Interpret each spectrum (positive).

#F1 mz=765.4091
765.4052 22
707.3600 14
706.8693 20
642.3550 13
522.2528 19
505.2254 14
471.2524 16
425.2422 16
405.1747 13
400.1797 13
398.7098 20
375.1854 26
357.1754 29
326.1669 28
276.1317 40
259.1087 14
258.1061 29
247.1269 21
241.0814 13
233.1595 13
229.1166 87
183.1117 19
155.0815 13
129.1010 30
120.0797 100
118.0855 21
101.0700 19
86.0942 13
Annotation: Fragments with one fitting formula: 118.0855 C5H12NO2+, 101.0700 C4H9N2O+. Retention 265 s.

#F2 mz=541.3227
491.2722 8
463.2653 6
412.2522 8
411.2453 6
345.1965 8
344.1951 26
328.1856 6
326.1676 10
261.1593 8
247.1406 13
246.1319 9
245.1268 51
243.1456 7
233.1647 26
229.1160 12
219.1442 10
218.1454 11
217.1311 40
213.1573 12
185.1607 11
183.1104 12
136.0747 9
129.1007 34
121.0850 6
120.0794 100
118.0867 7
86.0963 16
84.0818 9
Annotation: Fragments with one fitting formula: 118.0867 C5H12NO2+, 86.0963 C5H12N+, 84.0818 C5H10N+. Retention 265 s.

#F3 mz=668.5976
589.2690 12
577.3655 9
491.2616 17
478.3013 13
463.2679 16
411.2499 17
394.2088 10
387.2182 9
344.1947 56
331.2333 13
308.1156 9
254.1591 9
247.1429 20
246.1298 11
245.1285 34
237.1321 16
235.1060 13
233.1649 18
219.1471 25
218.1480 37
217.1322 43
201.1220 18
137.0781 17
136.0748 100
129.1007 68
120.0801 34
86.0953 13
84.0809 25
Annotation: Fragments with one fitting formula: 86.0953 C5H12N+, 84.0809 C5H10N+. Retention 265 s.

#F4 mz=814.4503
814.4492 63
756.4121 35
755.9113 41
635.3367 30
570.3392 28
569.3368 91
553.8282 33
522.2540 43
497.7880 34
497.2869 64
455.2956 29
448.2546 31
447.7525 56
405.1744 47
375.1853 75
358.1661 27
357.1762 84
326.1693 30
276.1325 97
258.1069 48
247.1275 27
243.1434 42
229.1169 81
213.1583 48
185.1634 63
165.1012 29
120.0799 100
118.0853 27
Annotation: Fragments with one fitting formula: 118.0853 C5H12NO2+. Retention 266 s.

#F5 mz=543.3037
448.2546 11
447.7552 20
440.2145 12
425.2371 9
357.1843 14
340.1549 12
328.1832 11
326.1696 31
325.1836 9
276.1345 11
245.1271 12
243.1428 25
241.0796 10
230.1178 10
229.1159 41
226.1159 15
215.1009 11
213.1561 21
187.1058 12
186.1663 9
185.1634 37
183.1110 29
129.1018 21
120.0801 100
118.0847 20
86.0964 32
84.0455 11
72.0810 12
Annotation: Fragments with one fitting formula: 86.0964 C5H12N+, 84.0455 C4H6NO+, 72.0810 C4H10N+. Retention 266 s.

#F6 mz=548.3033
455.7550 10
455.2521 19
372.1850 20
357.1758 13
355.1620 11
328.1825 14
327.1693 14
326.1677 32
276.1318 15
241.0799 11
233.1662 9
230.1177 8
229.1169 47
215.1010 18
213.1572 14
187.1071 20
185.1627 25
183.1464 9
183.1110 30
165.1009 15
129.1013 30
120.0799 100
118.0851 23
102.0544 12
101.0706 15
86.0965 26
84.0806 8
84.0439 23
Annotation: Fragments with one fitting formula: 118.0851 C5H12NO2+, 102.0544 C4H8NO2+, 101.0706 C4H9N2O+, 86.0965 C5H12N+, 84.0806 C5H10N+, 84.0439 C4H6NO+. Retention 268 s.

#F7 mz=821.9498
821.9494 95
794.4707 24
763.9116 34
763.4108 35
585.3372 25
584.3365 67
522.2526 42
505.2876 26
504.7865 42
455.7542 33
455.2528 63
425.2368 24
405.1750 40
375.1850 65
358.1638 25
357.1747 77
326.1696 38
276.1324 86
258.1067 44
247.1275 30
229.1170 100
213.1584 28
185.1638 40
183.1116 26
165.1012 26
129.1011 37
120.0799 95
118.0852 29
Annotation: Fragments with one fitting formula: 118.0852 C5H12NO2+. Retention 269 s.

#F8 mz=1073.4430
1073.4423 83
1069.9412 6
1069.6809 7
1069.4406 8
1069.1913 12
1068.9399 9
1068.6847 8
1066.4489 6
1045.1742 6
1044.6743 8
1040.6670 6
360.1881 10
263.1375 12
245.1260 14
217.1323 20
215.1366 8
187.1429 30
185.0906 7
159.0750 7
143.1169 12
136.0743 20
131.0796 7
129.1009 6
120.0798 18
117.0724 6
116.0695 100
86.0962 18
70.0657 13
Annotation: Fragments with one fitting formula: 116.0695 C5H10NO2+, 86.0962 C5H12N+, 70.0657 C4H8N+. Retention 271 s.

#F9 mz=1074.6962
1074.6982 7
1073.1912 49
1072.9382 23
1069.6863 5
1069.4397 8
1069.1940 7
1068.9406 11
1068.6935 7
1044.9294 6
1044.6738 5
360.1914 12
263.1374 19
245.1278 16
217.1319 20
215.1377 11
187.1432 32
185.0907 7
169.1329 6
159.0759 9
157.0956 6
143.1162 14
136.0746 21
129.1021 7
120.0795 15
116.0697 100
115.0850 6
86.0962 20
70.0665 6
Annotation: Fragments with one fitting formula: 116.0697 C5H10NO2+, 86.0962 C5H12N+. Retention 272 s.

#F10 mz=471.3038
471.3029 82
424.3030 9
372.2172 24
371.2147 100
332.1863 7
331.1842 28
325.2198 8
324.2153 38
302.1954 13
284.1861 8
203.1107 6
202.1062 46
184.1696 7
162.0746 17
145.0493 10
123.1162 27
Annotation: Tentative composition C24H43N2O7+. Retention 272 s.
Annotated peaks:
- 471.3029 = C24H43N2O7+ (precursor)
- 371.2147 = C18H31N2O6+
- 331.1842 = C15H27N2O6+
- 324.2153 = C18H30NO4+
- 302.1954 = C15H28NO5+
- 284.1861 = C15H26NO4+
- 202.1062 = C9H16NO4+
- 184.1696 = C11H22NO+
- 145.0493 = C6H9O4+
- 123.1162 = C9H15+

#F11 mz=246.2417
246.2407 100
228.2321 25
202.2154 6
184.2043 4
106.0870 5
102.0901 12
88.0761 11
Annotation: Tentative composition C14H32NO2+. A better scan would help confirm this. Retention 273 s.
Annotated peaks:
- 246.2407 = C14H32NO2+ (precursor)
- 228.2321 = C14H30NO+ (H2O lost)
- 202.2154 = C12H28NO+ (C2H4O lost)

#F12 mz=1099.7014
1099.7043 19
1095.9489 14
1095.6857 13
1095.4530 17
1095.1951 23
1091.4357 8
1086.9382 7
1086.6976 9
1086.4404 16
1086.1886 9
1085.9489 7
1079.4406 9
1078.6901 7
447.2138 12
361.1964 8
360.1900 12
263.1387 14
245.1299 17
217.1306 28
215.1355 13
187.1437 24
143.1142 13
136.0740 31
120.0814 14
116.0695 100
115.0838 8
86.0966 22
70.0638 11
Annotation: Fragments with one fitting formula: 116.0695 C5H10NO2+, 86.0966 C5H12N+, 70.0638 C4H8N+. Retention 275 s.

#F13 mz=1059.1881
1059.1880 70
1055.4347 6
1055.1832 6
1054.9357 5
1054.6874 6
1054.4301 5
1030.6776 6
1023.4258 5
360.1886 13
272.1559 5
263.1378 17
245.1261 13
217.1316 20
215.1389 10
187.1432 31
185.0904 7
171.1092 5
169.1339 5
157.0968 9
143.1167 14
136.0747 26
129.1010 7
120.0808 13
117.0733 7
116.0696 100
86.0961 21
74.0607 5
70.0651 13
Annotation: Fragments with one fitting formula: 116.0696 C5H10NO2+, 86.0961 C5H12N+, 70.0651 C4H8N+. Retention 277 s.

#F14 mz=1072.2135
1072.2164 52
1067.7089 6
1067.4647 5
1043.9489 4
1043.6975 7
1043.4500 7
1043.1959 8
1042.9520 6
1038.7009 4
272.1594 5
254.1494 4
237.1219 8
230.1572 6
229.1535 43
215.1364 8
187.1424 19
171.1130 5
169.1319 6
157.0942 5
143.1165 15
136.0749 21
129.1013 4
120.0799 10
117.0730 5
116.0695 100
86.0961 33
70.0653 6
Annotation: Fragments with one fitting formula: 116.0695 C5H10NO2+, 86.0961 C5H12N+, 70.0653 C4H8N+. Retention 286 s.

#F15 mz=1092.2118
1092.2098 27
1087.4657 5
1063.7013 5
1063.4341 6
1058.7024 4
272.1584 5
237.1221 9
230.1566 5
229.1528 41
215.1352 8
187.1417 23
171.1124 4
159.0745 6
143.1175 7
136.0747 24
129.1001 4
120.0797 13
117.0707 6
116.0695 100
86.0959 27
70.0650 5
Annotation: Fragments with one fitting formula: 116.0695 C5H10NO2+, 86.0959 C5H12N+, 70.0650 C4H8N+. Retention 286 s.

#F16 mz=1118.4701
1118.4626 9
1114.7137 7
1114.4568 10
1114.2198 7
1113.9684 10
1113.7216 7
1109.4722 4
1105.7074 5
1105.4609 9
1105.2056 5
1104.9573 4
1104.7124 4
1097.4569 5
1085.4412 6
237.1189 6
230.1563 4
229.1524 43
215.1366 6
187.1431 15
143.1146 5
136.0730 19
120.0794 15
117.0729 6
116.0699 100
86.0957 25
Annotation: Fragments with one fitting formula: 116.0699 C5H10NO2+, 86.0957 C5H12N+. Retention 286 s.

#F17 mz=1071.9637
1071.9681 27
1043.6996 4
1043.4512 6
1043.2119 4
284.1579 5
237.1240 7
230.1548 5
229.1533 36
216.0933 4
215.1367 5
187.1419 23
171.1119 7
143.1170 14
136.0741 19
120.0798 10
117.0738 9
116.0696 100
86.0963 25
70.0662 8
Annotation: Fragments with one fitting formula: 116.0696 C5H10NO2+, 86.0963 C5H12N+, 70.0662 C4H8N+. Retention 287 s.

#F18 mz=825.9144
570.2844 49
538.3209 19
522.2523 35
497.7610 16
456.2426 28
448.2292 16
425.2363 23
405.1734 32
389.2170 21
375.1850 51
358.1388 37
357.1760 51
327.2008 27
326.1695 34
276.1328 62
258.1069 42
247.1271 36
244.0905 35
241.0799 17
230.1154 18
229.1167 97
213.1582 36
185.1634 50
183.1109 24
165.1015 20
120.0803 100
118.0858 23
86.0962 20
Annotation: Fragments with one fitting formula: 118.0858 C5H12NO2+, 86.0962 C5H12N+. Retention 288 s.

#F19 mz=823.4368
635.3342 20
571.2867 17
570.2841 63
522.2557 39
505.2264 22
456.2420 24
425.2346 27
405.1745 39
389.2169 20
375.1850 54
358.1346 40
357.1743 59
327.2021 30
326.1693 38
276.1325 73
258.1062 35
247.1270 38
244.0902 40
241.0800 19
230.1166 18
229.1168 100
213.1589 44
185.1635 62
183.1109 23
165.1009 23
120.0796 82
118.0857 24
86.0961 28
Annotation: Fragments with one fitting formula: 118.0857 C5H12NO2+, 86.0961 C5H12N+. Retention 288 s.

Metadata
Sample origin: Solanum tuberosum
MS platform: maXis
Preparation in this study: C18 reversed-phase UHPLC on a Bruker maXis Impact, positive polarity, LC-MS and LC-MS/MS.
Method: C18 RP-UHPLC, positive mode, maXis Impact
Data set: Food potato 2018
